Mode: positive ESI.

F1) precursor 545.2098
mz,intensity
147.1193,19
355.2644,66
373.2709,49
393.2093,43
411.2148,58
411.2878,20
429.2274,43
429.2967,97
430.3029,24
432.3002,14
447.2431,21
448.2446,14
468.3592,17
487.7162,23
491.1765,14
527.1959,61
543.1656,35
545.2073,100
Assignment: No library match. No confident formula. Mass differences fit H2O to 527.1959, 3 H2O to 491.1765. tR 291 s.

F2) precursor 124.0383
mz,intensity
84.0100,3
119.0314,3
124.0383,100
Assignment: Composition C6H6NO2+; not identified further. This scan alone may not settle the call. tR 312 s.

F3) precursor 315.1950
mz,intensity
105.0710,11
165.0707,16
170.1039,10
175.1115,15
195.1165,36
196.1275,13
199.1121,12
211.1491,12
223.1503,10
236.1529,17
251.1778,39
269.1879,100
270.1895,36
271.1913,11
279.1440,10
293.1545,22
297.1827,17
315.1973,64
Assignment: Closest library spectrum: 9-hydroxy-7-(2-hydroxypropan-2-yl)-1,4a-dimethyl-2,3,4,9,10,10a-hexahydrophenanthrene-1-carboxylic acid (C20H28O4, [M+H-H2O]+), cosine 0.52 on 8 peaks; too weak to name it. No confident formula. Mass differences fit H2O to 297.1827, CH2O2 to 269.1879, CH2O2 + H2O to 251.1778. tR 307 s.

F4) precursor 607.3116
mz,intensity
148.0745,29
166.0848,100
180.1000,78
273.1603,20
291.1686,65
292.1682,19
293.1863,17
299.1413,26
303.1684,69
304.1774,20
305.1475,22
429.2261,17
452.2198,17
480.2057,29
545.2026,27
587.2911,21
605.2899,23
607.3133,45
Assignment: Likely formula C33H42N4O7 ([M+H]+, ion C33H43N4O7+). This scan alone may not settle the call. tR 298 s.
Peak formulas, by exact mass: 148.0745 C9H10NO+; 166.0848 C9H12NO2+; 180.1000 C10H14NO2+; 291.1686 C16H23N2O3+; 292.1682 C20H22NO+; 299.1413 C22H19O+; 303.1684 C17H23N2O3+; 304.1774 C20H22N3+; 305.1475 C16H21N2O4+; 452.2198 C30H30NO3+ (loss of C3H13N3O4); 607.3133 C33H43N4O7+ precursor

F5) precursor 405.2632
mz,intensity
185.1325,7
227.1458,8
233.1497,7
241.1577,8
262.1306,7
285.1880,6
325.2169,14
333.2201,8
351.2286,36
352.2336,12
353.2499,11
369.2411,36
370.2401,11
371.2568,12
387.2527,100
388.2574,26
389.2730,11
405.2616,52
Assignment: Likely formula C24H36O5 ([M+H]+, ion C24H37O5+). tR 298 s.
Chance of each structure for C24H36O5 [M+H]+: 3alpha-Hydroxy-1,7-dioxo-5beta-cholan-24-oic Acid, CC(CCC(=O)O)C1CCC2C3C(=O)CC4CC(O)CC(=O)C4(C)C3CCC12C (0.05); CC(CCC(=O)O)C1CCC2C3C(=O)C(O)C4CC(=O)CCC4(C)C3CCC12C (0.05); not listed (0.90)
Peak formulas, by exact mass: 185.1325 C14H17+; 241.1577 C17H21O+ (loss of C7H16O4); 325.2169 C22H29O2+ (loss of C2H8O3); 333.2201 C24H29O+ (loss of H8O4); 351.2286 C24H31O2+ (loss of 3 H2O); 369.2411 C24H33O3+ (loss of 2 H2O); 387.2527 C24H35O4+ (loss of H2O); 405.2616 C24H37O5+ precursor

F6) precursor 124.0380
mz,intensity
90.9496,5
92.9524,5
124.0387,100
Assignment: Ion formula probably C6H6NO2+. This scan alone may not settle the call. tR 312 s.

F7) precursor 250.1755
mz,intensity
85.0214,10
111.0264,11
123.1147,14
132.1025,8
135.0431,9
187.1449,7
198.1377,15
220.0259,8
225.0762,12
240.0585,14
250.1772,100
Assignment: Ion formula probably C13H25NNaO2+. Another ion of the same compound would help confirm this. tR 313 s.

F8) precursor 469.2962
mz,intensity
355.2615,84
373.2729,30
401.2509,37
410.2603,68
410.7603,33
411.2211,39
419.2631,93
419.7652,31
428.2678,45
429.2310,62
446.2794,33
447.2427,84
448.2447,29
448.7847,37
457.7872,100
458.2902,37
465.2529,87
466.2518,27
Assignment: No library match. No confident formula. tR 302 s.

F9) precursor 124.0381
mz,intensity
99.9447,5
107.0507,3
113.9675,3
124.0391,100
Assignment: Composition C6H6NO2+; not identified further. This scan alone may not settle the call. tR 300 s.

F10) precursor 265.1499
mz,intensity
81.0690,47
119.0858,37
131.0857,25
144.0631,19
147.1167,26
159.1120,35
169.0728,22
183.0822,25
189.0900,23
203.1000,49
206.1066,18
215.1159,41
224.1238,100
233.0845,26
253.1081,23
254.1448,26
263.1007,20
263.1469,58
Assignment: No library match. No confident formula. tR 296 s.

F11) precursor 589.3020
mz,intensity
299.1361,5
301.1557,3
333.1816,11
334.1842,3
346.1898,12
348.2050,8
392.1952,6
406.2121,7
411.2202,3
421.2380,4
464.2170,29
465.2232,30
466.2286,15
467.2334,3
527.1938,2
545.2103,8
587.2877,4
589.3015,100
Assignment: Likely formula C33H40N4O6 ([M+H]+, ion C33H41N4O6+). Likely class: Tetrapyrroles and derivatives. tR 291 s.
Chance of each structure for C33H40N4O6 [M+H]+: CC=C1C(=CC2=NC(=Cc3[nH]c(CC4NC(=O)C(CC)=C4C)c(C)c3CCC(=O)O)C(CCC(=O)O)=C2C)NC(=O)C1C (in silico) (0.13); not listed (0.87)
Peak formulas, by exact mass: 346.1898 C22H24N3O+; 348.2050 C22H26N3O+; 411.2202 C19H31N4O6+ (loss of C14H10); 465.2232 C28H33O6+ (loss of C5H8N4); 466.2286 C26H32N3O5+ (loss of C7H9NO); 589.3015 C33H41N4O6+ precursor

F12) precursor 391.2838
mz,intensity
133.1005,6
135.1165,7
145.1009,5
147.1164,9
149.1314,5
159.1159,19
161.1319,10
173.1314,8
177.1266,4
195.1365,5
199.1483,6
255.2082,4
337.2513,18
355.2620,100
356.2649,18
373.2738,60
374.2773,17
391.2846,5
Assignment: [M+H-H2O]+ of C24H40O5; probably cholic acid, CC(CCC(=O)O)C1CCC2C3C(O)CC4CC(O)CCC4(C)C3CC(O)C12C or a near isomer. Likely class: Steroids and steroid derivatives. tR 303 s.
Chance of each structure: cholic acid, CC(CCC(=O)O)C1CCC2C3C(O)CC4CC(O)CCC4(C)C3CC(O)C12C as [M+H-H2O]+ (0.36); CC(CCC(=O)O)C1CCC2C3CCC4CC(O)CCC4(C)C34OC4CC12C as [M+H]+ (0.04); 3beta-Hydroxy-11-oxo-5beta-cholan-24-oic Acid, CC(CCC(=O)O)C1CCC2C3CCC4CC(O)CCC4(C)C3C(=O)CC12C as [M+H]+ (0.04); CC(CCC(=O)O)C1CCC2C3C(O)CC4CC(O)CCC4(C)C3C(O)CC12C as [M+H-H2O]+ (0.04); 3alpha,12alpha,15alpha-Trihydroxy-5beta-cholan-24-oic Acid, CC(CCC(=O)O)C1CC(O)C2C3CCC4CC(O)CCC4(C)C3CC(O)C12C as [M+H-H2O]+ (0.04); not listed (0.48)
Peak formulas, by exact mass: 133.1005 C10H13+; 135.1165 C10H15+; 145.1009 C11H13+; 147.1164 C11H15+; 149.1314 C11H17+; 159.1159 C12H15+; 161.1319 C12H17+; 173.1314 C13H17+; 177.1266 C12H17O+; 195.1365 C12H19O2+ (loss of C12H20O2); 199.1483 C15H19+ (loss of C9H20O4); 255.2082 C19H27+ (loss of C5H12O4); 337.2513 C24H33O+ (loss of 3 H2O); 355.2620 C24H35O2+ (loss of 2 H2O); 373.2738 C24H37O3+ (loss of H2O); 391.2846 C24H39O4+ precursor

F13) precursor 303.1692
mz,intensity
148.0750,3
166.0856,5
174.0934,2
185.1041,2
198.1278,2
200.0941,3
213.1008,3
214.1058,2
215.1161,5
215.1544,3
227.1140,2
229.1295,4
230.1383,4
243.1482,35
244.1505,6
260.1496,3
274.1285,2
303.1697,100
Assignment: [M+H]+ of C17H22N2O3; a weak lead is CCC1=C(C)C(=O)NC1=Cc1[nH]c(C)c(CCC(=O)O)c1C or something close to it. Likely class: Tetrapyrroles and derivatives. tR 300 s.
Chance of each structure for C17H22N2O3 [M+H]+: CCC1=C(C)C(=O)NC1=Cc1[nH]c(C)c(CCC(=O)O)c1C (0.20); CCC1=C(CC)C(=Cc2[nH]cc(CCC(=O)O)c2C)NC1=O (0.04); CCC1=C(C)C(=O)NC1=Cc1cc(C)c(CCCC(=O)O)[nH]1 (0.03); not listed (0.73)
Peak formulas, by exact mass: 148.0750 C9H10NO+ (loss of C8H13NO2); 166.0856 C9H12NO2+ (loss of C8H11NO); 198.1278 C14H16N+ (loss of C3H7NO3); 213.1008 C13H13N2O+ (loss of C4H10O2); 215.1161 C13H15N2O+ (loss of C4H8O2); 215.1544 C14H19N2+ (loss of C3H4O3); 243.1482 C15H19N2O+ (loss of C2H4O2); 303.1697 C17H23N2O3+ precursor

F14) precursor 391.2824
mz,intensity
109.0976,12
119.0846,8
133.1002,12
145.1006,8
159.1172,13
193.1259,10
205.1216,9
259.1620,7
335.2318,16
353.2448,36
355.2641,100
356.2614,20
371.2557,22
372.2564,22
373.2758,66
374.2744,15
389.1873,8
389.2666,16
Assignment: Composition C24H39O4+; not identified further. tR 312 s.

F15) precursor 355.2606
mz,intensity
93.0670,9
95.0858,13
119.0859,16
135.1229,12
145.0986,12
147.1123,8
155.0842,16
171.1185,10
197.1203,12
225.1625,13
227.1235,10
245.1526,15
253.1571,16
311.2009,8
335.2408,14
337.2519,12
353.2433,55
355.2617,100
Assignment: Composition C24H35O2+; not identified further. This scan alone may not settle the call. tR 311 s.

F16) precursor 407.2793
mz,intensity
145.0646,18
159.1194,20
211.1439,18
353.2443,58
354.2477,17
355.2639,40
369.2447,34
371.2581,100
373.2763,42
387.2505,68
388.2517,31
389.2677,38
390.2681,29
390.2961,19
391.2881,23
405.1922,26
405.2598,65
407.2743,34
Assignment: Composition C24H39O5+; not identified further. tR 292 s.

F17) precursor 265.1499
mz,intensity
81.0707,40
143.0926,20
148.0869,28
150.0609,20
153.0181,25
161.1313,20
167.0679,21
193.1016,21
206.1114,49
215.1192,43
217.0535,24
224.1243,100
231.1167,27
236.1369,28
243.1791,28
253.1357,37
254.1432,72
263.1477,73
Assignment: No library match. No confident formula. tR 297 s.

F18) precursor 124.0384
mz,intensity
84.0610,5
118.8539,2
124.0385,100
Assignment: Composition C6H6NO2+; not identified further. This scan alone may not settle the call. tR 306 s.

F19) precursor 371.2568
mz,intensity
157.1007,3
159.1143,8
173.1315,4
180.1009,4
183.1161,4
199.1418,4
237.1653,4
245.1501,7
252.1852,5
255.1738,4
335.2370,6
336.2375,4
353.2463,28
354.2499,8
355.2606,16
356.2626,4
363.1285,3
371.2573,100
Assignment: Composition C24H35O3+; not identified further. Possibly formed in the source. tR 281 s.

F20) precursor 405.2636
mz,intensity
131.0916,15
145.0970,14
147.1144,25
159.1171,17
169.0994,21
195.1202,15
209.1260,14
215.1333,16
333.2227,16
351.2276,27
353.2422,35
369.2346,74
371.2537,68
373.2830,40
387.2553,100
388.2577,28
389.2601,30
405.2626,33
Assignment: Likely formula C24H36O5 ([M+H]+, ion C24H37O5+). Some main peaks are unassigned, so the spectrum may be mixed. tR 291 s.

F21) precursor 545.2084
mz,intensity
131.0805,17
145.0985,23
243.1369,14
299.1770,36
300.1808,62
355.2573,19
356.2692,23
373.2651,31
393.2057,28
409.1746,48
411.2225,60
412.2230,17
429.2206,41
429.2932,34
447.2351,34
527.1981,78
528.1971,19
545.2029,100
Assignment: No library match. Tentative formulas, best first: C23H37N4O7S2+ (86% of fragment height). Mass differences fit H2O to 527.1981. tR 288 s.

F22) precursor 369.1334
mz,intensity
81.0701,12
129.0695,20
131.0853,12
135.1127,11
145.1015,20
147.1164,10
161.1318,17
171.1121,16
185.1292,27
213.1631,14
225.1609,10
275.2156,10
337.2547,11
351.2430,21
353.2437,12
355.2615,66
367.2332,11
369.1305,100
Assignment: Ion formula probably C16H26NaO6S+. Another ion of the same compound would help confirm this. tR 295 s.

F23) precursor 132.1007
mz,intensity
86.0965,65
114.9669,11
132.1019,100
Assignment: [M+H]+ of C6H13NO2; a weak lead is Leucine, CC(C)CC(N)C(=O)O or something close to it. This scan alone may not settle the call. tR 306 s.
Chance of each structure for C6H13NO2 [M+H]+: Leucine, CC(C)CC(N)C(=O)O (0.55); Isoleucine, CCC(C)C(N)C(=O)O (0.05); not listed (0.40)
Peak formulas, by exact mass: 86.0965 C5H12N+ (loss of CH2O2); 132.1019 C6H14NO2+ precursor

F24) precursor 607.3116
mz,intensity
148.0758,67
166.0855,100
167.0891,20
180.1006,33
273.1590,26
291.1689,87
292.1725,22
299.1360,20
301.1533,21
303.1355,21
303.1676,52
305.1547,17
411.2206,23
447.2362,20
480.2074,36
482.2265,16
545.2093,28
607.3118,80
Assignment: Ion formula probably C33H43N4O7+. tR 297 s.
Peak formulas, by exact mass: 148.0758 C9H10NO+; 166.0855 C9H12NO2+; 180.1006 C10H14NO2+; 273.1590 C16H21N2O2+; 291.1689 C16H23N2O3+; 301.1533 C17H21N2O3+; 303.1355 C21H19O2+; 303.1676 C17H23N2O3+; 305.1547 C21H21O2+; 411.2206 C19H31N4O6+ (loss of C14H12O); 480.2074 C26H30N3O6+ (loss of C7H13NO); 607.3118 C33H43N4O7+ precursor

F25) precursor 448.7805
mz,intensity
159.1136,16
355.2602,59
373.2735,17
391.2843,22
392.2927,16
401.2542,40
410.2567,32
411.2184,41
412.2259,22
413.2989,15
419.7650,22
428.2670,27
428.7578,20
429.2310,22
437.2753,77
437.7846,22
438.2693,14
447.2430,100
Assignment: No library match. No confident formula. tR 307 s.

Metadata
Organism: Mus musculus
Instrument: maXis
Sample: treatment: high-fat diet; time: 6 months; method: reverse phase C18, ESI positive, maXis Impact HD; extract: ethanol-water (9:1); antibiotics: none; strain: C57Bl/6; genotype: wild type; health: obese only; material: feces
Study: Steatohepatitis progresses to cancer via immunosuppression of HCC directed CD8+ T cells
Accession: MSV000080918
